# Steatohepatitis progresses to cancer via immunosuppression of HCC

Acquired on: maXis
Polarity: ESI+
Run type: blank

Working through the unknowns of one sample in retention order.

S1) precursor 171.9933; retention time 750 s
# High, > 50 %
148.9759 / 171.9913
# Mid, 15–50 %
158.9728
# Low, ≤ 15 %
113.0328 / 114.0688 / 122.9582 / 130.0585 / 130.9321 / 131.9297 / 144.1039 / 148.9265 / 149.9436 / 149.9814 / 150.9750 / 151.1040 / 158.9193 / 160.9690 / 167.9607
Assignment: Reads as inorganic or metal-containing ion. Confidence 0.80.

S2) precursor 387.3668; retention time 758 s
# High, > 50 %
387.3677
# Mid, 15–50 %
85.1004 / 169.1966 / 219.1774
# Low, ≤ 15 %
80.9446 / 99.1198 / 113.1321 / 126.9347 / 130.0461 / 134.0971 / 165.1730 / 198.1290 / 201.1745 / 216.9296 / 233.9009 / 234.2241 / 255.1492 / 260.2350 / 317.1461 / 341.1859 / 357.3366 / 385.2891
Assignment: No confident match or formula.

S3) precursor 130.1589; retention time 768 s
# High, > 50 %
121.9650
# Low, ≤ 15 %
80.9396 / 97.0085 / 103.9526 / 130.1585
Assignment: Best ion formula, uncertain: C8H20N+. Some main peaks are unassigned, so the spectrum may be mixed.
